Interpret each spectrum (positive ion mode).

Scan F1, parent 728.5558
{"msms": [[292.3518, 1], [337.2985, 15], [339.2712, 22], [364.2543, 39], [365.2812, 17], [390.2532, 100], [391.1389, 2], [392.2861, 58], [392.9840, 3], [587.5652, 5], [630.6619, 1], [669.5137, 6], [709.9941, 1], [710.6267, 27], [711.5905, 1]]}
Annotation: Tentative composition C41H79NO7P+. A better scan would help confirm this. RT 58.1 min.

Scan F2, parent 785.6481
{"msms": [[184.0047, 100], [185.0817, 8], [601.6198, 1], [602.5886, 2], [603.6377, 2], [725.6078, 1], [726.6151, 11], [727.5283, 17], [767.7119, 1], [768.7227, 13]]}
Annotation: Tentative composition C45H90N2O6P+. A better scan would help confirm this. RT 58.1 min.

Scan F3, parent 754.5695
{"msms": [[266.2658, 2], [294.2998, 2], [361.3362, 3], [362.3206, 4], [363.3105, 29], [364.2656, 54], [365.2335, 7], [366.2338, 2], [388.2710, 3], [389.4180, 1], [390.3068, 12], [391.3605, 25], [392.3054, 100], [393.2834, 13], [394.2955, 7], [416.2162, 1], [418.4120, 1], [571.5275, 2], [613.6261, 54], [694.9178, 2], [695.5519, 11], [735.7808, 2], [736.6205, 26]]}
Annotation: The ion is C43H81NO7P+. A better scan would help confirm this. RT 58.2 min.

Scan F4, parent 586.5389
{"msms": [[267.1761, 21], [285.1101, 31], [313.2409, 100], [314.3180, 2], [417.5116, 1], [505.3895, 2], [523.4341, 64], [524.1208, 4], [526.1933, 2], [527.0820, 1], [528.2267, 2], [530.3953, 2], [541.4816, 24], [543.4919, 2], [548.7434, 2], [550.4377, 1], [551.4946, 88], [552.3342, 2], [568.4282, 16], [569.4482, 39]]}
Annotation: Tentative composition C35H72NO5+. RT 58.2 min.

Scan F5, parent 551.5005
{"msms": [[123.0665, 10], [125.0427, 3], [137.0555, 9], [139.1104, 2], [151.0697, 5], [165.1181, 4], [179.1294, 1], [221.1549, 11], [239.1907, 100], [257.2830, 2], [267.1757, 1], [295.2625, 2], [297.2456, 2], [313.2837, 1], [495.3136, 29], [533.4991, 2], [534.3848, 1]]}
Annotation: The ion is C35H67O4+. A better scan would help confirm this. RT 58.2 min.

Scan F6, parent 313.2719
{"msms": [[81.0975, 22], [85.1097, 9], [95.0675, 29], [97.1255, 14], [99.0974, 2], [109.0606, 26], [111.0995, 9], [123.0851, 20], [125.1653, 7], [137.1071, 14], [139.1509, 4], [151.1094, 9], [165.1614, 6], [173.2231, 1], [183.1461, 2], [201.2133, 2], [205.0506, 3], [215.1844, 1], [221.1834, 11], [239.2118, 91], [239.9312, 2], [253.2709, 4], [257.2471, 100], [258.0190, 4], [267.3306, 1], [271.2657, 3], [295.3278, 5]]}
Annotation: Tentative composition C19H37O3+. Much of the strong signal is not assigned to this ion. RT 58.3 min.

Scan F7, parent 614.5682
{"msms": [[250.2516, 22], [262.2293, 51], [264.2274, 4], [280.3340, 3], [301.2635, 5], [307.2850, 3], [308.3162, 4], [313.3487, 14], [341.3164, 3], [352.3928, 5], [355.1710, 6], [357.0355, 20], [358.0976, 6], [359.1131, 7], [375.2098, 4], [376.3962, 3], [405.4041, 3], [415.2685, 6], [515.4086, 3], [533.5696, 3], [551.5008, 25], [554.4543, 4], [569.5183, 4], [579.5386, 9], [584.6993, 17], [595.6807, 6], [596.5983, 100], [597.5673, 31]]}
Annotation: Tentative composition C37H76NO5+. RT 58.3 min.

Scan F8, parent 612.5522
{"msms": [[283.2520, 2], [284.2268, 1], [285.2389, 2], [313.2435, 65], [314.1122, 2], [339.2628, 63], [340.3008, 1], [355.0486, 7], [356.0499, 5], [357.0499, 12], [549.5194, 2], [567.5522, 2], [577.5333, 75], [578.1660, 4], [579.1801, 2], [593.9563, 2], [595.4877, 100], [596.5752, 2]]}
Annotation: Tentative composition C37H74NO5+. A better scan would help confirm this. Much of the strong signal is not assigned to this ion. RT 58.5 min.

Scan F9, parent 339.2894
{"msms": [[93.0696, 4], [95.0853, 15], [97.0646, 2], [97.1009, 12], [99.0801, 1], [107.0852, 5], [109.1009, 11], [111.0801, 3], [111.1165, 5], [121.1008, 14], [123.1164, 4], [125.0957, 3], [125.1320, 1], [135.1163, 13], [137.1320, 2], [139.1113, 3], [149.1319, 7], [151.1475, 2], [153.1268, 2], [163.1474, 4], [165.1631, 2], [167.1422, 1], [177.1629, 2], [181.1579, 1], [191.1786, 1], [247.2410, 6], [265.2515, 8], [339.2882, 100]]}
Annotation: C21H39O3+; most likely C21H40O4 as [M+H-H2O]+. No structure assigned. Estimated probability 0.84. RT 58.6 min.
Annotated peaks: 93.0696: C7H9+ | 95.0853: C7H11+ | 97.0646: C6H9O+ | 97.1009: C7H13+ | 99.0801: C6H11O+ | 107.0852: C8H11+ | 109.1009: C8H13+ | 111.0801: C7H11O+ | 111.1165: C8H15+ | 121.1008: C9H13+ | 123.1164: C9H15+ | 125.0957: C8H13O+ | 125.1320: C9H17+ | 135.1163: C10H15+ | 137.1320: C10H17+ | 139.1113: C9H15O+ | 149.1319: C11H17+ (loss of C10H22O3) | 151.1475: C11H19+ (loss of C10H20O3) | 153.1268: C10H17O+ (loss of C11H22O2) | 163.1474: C12H19+ (loss of C9H20O3) | 165.1631: C12H21+ (loss of C9H18O3) | 167.1422: C11H19O+ (loss of C10H20O2) | 177.1629: C13H21+ (loss of C8H18O3) | 181.1579: C12H21O+ (loss of C9H18O2) | 191.1786: C14H23+ (loss of C7H16O3) | 247.2410: C18H31+ (loss of C3H8O3) | 265.2515: C18H33O+ (loss of C3H6O2) | 339.2882: C21H39O3+ precursor

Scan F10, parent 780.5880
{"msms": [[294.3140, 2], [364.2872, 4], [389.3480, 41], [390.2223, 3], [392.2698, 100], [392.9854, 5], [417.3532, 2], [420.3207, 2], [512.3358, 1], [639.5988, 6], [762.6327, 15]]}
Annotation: The ion is C45H83NO7P+. A better scan would help confirm this. Estimated probability 0.96. RT 58.7 min.

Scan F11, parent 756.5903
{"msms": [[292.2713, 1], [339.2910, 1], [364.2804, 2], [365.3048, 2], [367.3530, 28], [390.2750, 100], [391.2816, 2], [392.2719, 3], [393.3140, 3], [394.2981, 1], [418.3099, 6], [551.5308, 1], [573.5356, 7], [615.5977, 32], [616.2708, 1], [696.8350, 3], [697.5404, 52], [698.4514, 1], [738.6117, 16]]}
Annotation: The ion is C43H83NO7P+. A better scan would help confirm this. Estimated probability 0.97. RT 58.8 min.
Annotated peaks: 390.2750: C20H41NO4P+ | 697.5404: C40H76NO6P+•

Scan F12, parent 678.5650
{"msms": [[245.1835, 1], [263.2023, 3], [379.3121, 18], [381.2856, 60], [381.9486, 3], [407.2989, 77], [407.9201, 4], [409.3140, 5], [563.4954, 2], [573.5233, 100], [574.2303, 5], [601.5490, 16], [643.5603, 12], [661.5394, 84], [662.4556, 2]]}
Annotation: The ion is C41H76NO6+. Likely class: Glycerolipids. A better scan would help confirm this. Estimated probability 0.96. RT 58.8 min.
Annotated peaks: 381.2856: C22H39NO4+• | 573.5233: C38H69O3+ (loss of C3H7NO3) | 661.5394: C41H73O6+ (loss of NH3)

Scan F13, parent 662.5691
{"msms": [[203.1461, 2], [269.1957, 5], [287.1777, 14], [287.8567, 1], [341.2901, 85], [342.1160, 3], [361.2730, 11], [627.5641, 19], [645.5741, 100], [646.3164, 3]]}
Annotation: Tentative composition C41H76NO5+. RT 58.8 min.

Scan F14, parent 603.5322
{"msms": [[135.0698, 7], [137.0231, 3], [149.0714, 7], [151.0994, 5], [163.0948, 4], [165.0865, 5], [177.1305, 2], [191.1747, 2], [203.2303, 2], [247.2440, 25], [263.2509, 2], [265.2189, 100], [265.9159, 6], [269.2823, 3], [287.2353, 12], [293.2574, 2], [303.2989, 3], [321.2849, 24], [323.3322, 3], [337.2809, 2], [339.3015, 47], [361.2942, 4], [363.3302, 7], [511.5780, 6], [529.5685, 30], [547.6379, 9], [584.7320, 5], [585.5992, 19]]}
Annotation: The ion is C39H71O4+. A better scan would help confirm this. Much of the strong signal is not assigned to this ion. RT 58.8 min.

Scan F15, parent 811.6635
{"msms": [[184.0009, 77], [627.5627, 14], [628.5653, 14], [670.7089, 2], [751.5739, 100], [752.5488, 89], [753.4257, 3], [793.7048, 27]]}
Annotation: Tentative composition C47H92N2O6P+. A better scan would help confirm this. Much of the strong signal is not assigned to this ion. RT 58.9 min.

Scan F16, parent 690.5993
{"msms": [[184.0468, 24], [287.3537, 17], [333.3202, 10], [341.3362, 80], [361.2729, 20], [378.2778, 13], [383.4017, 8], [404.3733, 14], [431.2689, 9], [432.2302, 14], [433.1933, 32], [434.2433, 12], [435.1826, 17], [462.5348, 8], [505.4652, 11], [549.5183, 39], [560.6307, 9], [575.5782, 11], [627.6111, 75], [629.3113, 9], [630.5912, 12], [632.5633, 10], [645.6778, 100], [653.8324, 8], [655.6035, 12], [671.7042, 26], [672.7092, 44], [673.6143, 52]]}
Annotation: The ion is C43H80NO5+. A better scan would help confirm this. Much of the strong signal is not assigned to this ion. RT 58.9 min.

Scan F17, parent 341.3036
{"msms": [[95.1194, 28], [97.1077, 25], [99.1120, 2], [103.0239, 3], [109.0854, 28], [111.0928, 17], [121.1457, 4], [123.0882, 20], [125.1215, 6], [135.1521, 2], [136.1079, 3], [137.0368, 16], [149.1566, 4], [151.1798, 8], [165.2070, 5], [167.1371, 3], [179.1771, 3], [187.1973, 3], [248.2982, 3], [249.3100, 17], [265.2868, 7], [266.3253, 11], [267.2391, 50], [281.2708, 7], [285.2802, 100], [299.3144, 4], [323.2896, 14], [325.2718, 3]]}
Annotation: Tentative composition C21H41O3+. A better scan would help confirm this. Much of the strong signal is not assigned to this ion. RT 59.0 min.

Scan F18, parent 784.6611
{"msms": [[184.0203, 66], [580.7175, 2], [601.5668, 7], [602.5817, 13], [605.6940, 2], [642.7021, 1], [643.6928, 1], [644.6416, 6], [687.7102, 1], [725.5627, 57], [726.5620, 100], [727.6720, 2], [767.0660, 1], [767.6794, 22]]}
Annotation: Tentative composition C46H90NO8+. A better scan would help confirm this. Much of the strong signal is not assigned to this ion. RT 59.1 min.

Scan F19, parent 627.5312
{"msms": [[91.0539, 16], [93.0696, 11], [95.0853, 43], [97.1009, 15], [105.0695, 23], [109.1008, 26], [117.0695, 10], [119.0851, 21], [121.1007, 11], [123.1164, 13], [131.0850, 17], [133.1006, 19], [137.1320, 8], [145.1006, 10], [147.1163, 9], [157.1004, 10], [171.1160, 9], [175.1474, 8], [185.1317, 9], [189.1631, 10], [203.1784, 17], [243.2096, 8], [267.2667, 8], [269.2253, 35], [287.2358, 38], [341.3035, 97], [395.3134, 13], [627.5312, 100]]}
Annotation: Tentative composition C41H71O4+. RT 59.1 min.
Annotated peaks: 91.0539: C7H7+ | 93.0696: C7H9+ | 95.0853: C7H11+ | 97.1009: C7H13+ | 105.0695: C8H9+ | 109.1008: C8H13+ | 117.0695: C9H9+ | 119.0851: C9H11+ | 121.1007: C9H13+ | 123.1164: C9H15+ | 131.0850: C10H11+ | 133.1006: C10H13+ | 137.1320: C10H17+ | 145.1006: C11H13+ | 147.1163: C11H15+ | 157.1004: C12H13+ | 171.1160: C13H15+ | 175.1474: C13H19+ | 185.1317: C14H17+ | 189.1631: C14H21+ | 203.1784: C15H23+ | 243.2096: C18H27+ | 267.2667: C18H35O+ | 269.2253: C20H29+ | 287.2358: C20H31O+ | 341.3035: C21H41O3+ | 395.3134: C24H43O4+ | 627.5312: C41H71O4+ precursor

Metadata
Organism: Mus musculus
Acquired on: LTQ Orbitrap Velos Pro
Study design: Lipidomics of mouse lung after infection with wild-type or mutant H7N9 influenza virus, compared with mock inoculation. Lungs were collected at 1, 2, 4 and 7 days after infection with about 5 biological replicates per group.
Sample metadata: material: lung; time: 2 days; method: lipidomics LC-MS/MS positive mode, LTQ Orbitrap Velos Pro
Data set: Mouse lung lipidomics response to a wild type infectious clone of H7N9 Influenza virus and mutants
